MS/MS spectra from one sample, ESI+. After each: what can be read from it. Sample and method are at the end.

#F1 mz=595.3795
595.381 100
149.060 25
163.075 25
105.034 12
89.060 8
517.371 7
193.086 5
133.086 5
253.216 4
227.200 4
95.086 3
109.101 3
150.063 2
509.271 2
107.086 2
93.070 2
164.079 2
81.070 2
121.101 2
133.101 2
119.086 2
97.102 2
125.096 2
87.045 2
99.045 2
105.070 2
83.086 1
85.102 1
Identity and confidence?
Best ion formula, uncertain: C31H56NaO9+. Another ion of the same compound would help confirm this. Retention 5.4 min.
Peak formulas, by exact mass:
  595.381 C31H56NaO9+ (precursor)
  509.271 C25H42NaO9+ (C6H14 lost)
  253.216 C16H29O2+
  227.200 C14H27O2+
  193.086 C11H13O3+
  163.075 C10H11O2+
  149.060 C9H9O2+
  133.101 C10H13+
  125.096 C8H13O+
  121.101 C9H13+
  119.086 C9H11+
  109.101 C8H13+
  107.086 C8H11+
  105.070 C8H9+
  105.034 C7H5O+
  99.045 C5H7O2+
  97.102 C7H13+
  95.086 C7H11+
  93.070 C7H9+
  87.045 C4H7O2+
  85.102 C6H13+
  83.086 C6H11+
  81.070 C6H9+

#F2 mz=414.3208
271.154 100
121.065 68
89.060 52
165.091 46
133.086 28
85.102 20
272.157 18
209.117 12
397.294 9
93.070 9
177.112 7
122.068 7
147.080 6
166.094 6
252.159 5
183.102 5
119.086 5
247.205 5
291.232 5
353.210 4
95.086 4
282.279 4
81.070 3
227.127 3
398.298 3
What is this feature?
Ion C23H44NO5+, likely [M+NH4]+ of C23H40O5; structure open. Retention 5.5 min.
Candidates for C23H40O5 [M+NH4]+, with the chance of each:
  0.30 CCCCCCC(C)(C)c1ccc(OCCOCCOCCOCCO)cc1
  0.70 not listed
Peak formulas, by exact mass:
  397.294 C23H41O5+ (NH3 lost)
  271.154 C14H23O5+ (C9H21N lost)
  209.117 C12H17O3+
  183.102 C10H15O3+
  165.091 C10H13O2+
  147.080 C10H11O+
  121.065 C8H9O+
  119.086 C9H11+
  93.070 C7H9+
  85.102 C6H13+

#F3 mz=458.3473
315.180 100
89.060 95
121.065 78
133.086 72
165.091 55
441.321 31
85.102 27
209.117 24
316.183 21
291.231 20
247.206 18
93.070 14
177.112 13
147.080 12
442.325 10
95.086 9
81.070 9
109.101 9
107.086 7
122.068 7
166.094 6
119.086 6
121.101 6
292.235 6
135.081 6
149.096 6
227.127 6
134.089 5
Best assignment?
[M+NH4]+ of C25H44O6; a weak lead is CCCCCCCCCc1ccc(OCCOCCOCCOCCOCCO)cc1 or something close to it. Class: Benzene and substituted derivatives. Retention 5.5 min.
Candidates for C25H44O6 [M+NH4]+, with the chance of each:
  0.28 CCCCCCC(C)(C)c1ccc(OCCOCCOCCOCCOCCO)cc1
  0.14 CCCCCCCCCc1ccc(OCCOCCOCCOCCOCCO)cc1
  0.58 not listed
Peak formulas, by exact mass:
  441.321 C25H45O6+ (NH3 lost)
  315.180 C16H27O6+ (C9H21N lost)
  247.206 C17H27O+
  227.127 C12H19O4+
  209.117 C12H17O3+
  165.091 C10H13O2+
  149.096 C10H13O+
  147.080 C10H11O+
  135.081 C9H11O+
  121.101 C9H13+
  121.065 C8H9O+
  119.086 C9H11+
  109.101 C8H13+
  107.086 C8H11+
  95.086 C7H11+
  93.070 C7H9+
  85.102 C6H13+
  81.070 C6H9+

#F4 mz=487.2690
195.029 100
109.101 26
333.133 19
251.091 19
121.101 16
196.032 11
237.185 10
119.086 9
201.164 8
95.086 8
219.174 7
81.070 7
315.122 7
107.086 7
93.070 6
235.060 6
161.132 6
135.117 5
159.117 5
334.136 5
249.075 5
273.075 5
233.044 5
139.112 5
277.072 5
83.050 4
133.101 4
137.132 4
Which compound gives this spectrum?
[M+H]+ of C28H38O7; a weak lead is Macrocarpal N, CC(=O)CCC1C(C2C(=O)CCC2(C)C(CC(C)C)c2c(O)c(C=O)c(O)c(C=O)c2O)C1(C)C or something close to it. Class: Prenol lipids. Retention 5.5 min.
Candidates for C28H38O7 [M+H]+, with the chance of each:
  0.27 Macrocarpal N, CC(=O)CCC1C(C2C(=O)CCC2(C)C(CC(C)C)c2c(O)c(C=O)c(O)c(C=O)c2O)C1(C)C
  0.73 not listed
Peak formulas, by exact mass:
  333.133 C18H21O6+ (C10H18O lost)
  315.122 C18H19O5+ (C10H20O2 lost)
  277.072 C14H13O6+
  273.075 C15H13O5+
  251.091 C13H15O5+
  249.075 C13H13O5+
  237.185 C15H25O2+
  235.060 C12H11O5+
  233.044 C12H9O5+
  219.174 C15H23O+
  201.164 C15H21+
  195.029 C9H7O5+
  161.132 C12H17+
  159.117 C12H15+
  139.112 C9H15O+
  137.132 C10H17+
  135.117 C10H15+
  133.101 C10H13+
  121.101 C9H13+
  119.086 C9H11+
  109.101 C8H13+
  107.086 C8H11+
  95.086 C7H11+
  93.070 C7H9+
  83.050 C5H7O+
  81.070 C6H9+

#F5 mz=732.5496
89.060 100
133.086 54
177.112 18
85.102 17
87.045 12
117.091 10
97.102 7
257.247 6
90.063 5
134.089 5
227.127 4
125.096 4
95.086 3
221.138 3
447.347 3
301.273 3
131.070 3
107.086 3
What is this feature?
[M+NH4]+ of C36H74O13; a weak lead is CCCCCCCCCCCCOCCOCCOCCOCCOCCOCCOCCOCCOCCOCCOCCOCCO or something close to it. Retention 5.5 min.
Candidates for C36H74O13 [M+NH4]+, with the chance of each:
  0.54 CCCCCCCCCCCCOCCOCCOCCOCCOCCOCCOCCOCCOCCOCCOCCOCCO
  0.46 not listed
Peak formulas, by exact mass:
  257.247 C16H33O2+
  177.112 C8H17O4+
  133.086 C6H13O3+
  117.091 C6H13O2+
  97.102 C7H13+
  89.060 C4H9O2+
  87.045 C4H7O2+
  85.102 C6H13+

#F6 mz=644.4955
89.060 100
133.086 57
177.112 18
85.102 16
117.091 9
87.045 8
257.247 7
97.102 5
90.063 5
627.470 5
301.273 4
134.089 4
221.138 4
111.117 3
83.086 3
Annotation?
[M+NH4]+ of C32H66O11; a weak lead is CCCCCCCCCCCCOCCOCCOCCOCCOCCOCCOCCOCCOCCOCCO or something close to it. Retention 5.5 min.
Candidates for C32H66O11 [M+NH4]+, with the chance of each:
  0.66 CCCCCCCCCCCCOCCOCCOCCOCCOCCOCCOCCOCCOCCOCCO
  0.03 CC(C)CC(C)CC(CC(C)C)OCCOCCOCCOCCOCCOCCOCCOCCOCCOCCO
  0.31 not listed
Peak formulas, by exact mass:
  627.470 C32H67O11+ (NH3 lost)
  301.273 C18H37O3+
  257.247 C16H33O2+
  177.112 C8H17O4+
  133.086 C6H13O3+
  117.091 C6H13O2+
  97.102 C7H13+
  89.060 C4H9O2+
  87.045 C4H7O2+
  85.102 C6H13+

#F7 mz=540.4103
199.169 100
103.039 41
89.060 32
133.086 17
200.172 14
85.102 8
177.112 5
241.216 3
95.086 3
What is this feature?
Ion C27H58NO9+, likely [M+NH4]+ of C27H54O9; structure open. Retention 5.5 min.
Candidates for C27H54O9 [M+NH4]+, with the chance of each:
  0.38 CCCCCCCCCCCCCOCCOCCOCCOCCOCCOCCOCC(=O)O
  0.62 not listed
Peak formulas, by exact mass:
  199.169 C12H23O2+
  177.112 C8H17O4+
  133.086 C6H13O3+
  103.039 C4H7O3+
  89.060 C4H9O2+
  85.102 C6H13+

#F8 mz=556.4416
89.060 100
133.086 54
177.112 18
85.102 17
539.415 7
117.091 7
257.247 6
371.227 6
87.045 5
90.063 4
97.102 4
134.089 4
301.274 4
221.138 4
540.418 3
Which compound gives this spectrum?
[M+NH4]+ of C28H58O9; a weak lead is Octaethylene glycol monododecyl ether, CCCCCCCCCCCCOCCOCCOCCOCCOCCOCCOCCOCCO or something close to it. Class: Organooxygen compounds. Retention 5.5 min.
Candidates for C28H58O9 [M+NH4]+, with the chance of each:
  0.58 Octaethylene glycol monododecyl ether, CCCCCCCCCCCCOCCOCCOCCOCCOCCOCCOCCOCCO
  0.42 not listed
Peak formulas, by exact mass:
  539.415 C28H59O9+ (NH3 lost)
  371.227 C16H35O9+ (C12H27N lost)
  257.247 C16H33O2+
  177.112 C8H17O4+
  133.086 C6H13O3+
  117.091 C6H13O2+
  97.102 C7H13+
  89.060 C4H9O2+
  87.045 C4H7O2+
  85.102 C6H13+

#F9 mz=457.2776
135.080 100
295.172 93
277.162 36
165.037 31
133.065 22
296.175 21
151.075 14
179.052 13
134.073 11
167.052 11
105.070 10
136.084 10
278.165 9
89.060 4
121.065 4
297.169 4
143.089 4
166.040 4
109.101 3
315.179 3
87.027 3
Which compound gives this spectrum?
Ion C25H45O3S2+, likely [M+H]+ of C25H44O3S2; structure open. Retention 5.5 min.
Peak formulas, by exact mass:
  295.172 C17H27O2S+ (C8H18OS lost)
  277.162 C17H25OS+ (C8H20O2S lost)
  179.052 C10H11OS+
  167.052 C9H11OS+
  165.037 C9H9OS+
  151.075 C9H11O2+
  135.080 C9H11O+
  134.073 C9H10O+•
  133.065 C9H9O+
  105.070 C8H9+

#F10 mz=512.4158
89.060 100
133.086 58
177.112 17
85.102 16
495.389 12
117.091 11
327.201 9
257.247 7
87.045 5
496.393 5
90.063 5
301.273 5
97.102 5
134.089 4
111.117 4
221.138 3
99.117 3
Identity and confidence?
[M+NH4]+ of C26H54O8; probably Dodecylheptaglycol, CCCCCCCCCCCCOCCOCCOCCOCCOCCOCCOCCO or a near isomer. Class: Organooxygen compounds. Retention 5.5 min.
Candidates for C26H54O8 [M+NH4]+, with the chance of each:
  0.70 Dodecylheptaglycol, CCCCCCCCCCCCOCCOCCOCCOCCOCCOCCOCCO
  0.30 not listed
Peak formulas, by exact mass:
  495.389 C26H55O8+ (NH3 lost)
  327.201 C14H31O8+ (C12H27N lost)
  257.247 C16H33O2+
  177.112 C8H17O4+
  133.086 C6H13O3+
  117.091 C6H13O2+
  97.102 C7H13+
  89.060 C4H9O2+
  87.045 C4H7O2+
  85.102 C6H13+

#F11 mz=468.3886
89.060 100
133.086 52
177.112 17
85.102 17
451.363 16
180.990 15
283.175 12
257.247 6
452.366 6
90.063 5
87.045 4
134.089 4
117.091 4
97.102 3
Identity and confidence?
Ion C24H54NO7+, likely [M+NH4]+ of C24H50O7; structure open. Class: Organooxygen compounds. Retention 5.6 min.
Candidates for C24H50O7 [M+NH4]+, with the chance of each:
  0.38 Hexaethylene glycol monododecyl ether, CCCCCCCCCCCCOCCOCCOCCOCCOCCOCCO
  0.05 CCCCCCCCCCC(C)OCCOCCOCCOCCOCCOCCO (in silico)
  0.57 not listed
Peak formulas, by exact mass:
  451.363 C24H51O7+ (NH3 lost)
  283.175 C12H27O7+ (C12H27N lost)
  257.247 C16H33O2+
  87.045 C4H7O2+
  85.102 C6H13+

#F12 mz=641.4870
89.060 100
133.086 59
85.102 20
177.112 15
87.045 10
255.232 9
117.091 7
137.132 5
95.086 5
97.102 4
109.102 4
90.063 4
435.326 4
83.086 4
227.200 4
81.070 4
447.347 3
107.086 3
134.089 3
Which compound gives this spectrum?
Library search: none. No formula scored well. Small ions: 137.132 C10H17+, 133.086 C6H13O3+, 117.091 C6H13O2+, 89.060 C4H9O2+, 87.045 C4H7O2+, 85.102 C6H13+. Retention 5.6 min.

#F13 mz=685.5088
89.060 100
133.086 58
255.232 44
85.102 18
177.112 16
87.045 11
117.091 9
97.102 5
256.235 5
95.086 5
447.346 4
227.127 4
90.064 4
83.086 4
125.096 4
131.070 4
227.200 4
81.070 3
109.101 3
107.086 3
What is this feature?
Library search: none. Ranked ion formulas (unconfirmed): C35H73O12+ (score 0.37, explains 90%). Small ions: 133.086 C6H13O3+, 117.091 C6H13O2+, 97.102 C7H13+, 89.060 C4H9O2+, 87.045 C4H7O2+, 85.102 C6H13+. Retention 5.6 min.

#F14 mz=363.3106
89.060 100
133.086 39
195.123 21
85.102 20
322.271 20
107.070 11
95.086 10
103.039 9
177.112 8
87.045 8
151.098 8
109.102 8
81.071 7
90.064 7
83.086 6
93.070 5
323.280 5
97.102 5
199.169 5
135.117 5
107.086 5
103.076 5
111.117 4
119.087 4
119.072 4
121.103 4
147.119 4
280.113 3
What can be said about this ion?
[M+H]+ of C20H42O5; a weak lead is 3,6,9,12-Tetraoxatetracosan-1-ol, CCCCCCCCCCCCOCCOCCOCCOCCO or something close to it. Retention 5.6 min.
Candidates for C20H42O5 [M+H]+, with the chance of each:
  0.29 3,6,9,12-Tetraoxatetracosan-1-ol, CCCCCCCCCCCCOCCOCCOCCOCCO
  0.03 2-[2-[2-[2-(3-methylundecoxy)ethoxy]ethoxy]ethoxy]ethanol, CCCCCCCCC(C)CCOCCOCCOCCOCCO
  0.68 not listed
Peak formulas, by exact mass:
  199.169 C12H23O2+ (C8H20O3 lost)
  195.123 C8H19O5+ (C12H24 lost)
  135.117 C10H15+
  111.117 C8H15+
  109.102 C8H13+
  107.086 C8H11+
  107.070 C4H11O3+
  103.076 C5H11O2+
  103.039 C4H7O3+
  97.102 C7H13+
  95.086 C7H11+
  93.070 C7H9+
  87.045 C4H7O2+
  85.102 C6H13+
  83.086 C6H11+
  81.071 C6H9+

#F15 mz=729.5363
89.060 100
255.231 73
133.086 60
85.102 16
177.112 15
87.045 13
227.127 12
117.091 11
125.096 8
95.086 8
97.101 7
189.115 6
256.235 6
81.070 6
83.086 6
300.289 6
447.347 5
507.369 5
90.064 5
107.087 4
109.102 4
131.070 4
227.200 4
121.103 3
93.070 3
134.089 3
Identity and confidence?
Ion C37H77O13+, likely [M+H]+ of C37H76O13; structure open. A better scan would help confirm this. Retention 5.6 min.
Candidates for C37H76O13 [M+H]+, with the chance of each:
  0.30 CCCCCCCCCCCCCOCCOCCOCCOCCOCCOCCOCCOCCOCCOCCOCCOCCO
  0.03 CC(C)CCCCCCCCCCOCCOCCOCCOCCOCCOCCOCCOCCOCCOCCOCCOCCO
  0.67 not listed
Peak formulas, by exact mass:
  255.231 C16H31O2+
  227.127 C12H19O4+
  177.112 C8H17O4+
  133.086 C6H13O3+
  131.070 C6H11O3+
  125.096 C8H13O+
  117.091 C6H13O2+
  109.102 C8H13+
  97.101 C7H13+
  95.086 C7H11+
  89.060 C4H9O2+
  87.045 C4H7O2+
  85.102 C6H13+
  83.086 C6H11+
  81.070 C6H9+

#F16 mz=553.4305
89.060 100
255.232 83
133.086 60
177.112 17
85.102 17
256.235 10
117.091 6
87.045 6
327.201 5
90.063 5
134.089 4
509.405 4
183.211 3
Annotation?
Ion C29H61O9+, likely [M+H]+ of C29H60O9; structure open. Class: Organooxygen compounds. Retention 5.6 min.
Candidates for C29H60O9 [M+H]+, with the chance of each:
  0.28 CCCCCCCCCCCCCOCCOCCOCCOCCOCCOCCOCCOCCO
  0.72 not listed
Peak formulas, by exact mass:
  327.201 C14H31O8+
  255.232 C16H31O2+
  177.112 C8H17O4+
  133.086 C6H13O3+
  117.091 C6H13O2+
  89.060 C4H9O2+
  87.045 C4H7O2+
  85.102 C6H13+

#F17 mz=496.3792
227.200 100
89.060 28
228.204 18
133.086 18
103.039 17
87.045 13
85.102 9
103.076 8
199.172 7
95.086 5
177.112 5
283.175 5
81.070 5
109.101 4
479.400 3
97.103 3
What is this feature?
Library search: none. No formula scored well. Small ions: 133.086 C6H13O3+, 103.076 C5H11O2+, 103.039 C4H7O3+, 95.086 C7H11+, 89.060 C4H9O2+, 87.045 C4H7O2+, 85.102 C6H13+. Retention 5.6 min.

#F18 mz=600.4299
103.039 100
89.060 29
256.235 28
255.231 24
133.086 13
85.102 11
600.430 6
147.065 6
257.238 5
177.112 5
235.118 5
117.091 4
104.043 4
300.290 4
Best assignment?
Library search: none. Ranked ion formulas (unconfirmed): C29H62NO11+ (score 0.11, explains 81%). Small ions: 133.086 C6H13O3+, 103.039 C4H7O3+, 89.060 C4H9O2+, 85.102 C6H13+. Retention 5.6 min.

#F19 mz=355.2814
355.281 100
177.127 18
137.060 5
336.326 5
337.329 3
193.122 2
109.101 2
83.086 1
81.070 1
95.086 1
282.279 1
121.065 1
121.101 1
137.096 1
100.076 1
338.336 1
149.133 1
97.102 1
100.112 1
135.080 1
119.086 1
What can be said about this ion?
Composition C19H40NaO4+; not identified further. Another ion of the same compound would help confirm this. Retention 5.6 min.

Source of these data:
Source given for the study: Bike
Mass spectrometer: Q Exactive
Study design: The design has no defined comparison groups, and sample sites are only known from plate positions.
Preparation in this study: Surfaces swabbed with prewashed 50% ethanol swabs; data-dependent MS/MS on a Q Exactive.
Sample: extract: 50% ethanol swab; material: swab of bike, helmet or lock surface; setting: bike and helmet surfaces
Project: Wide MS Course Human Habitat Group 1
Repository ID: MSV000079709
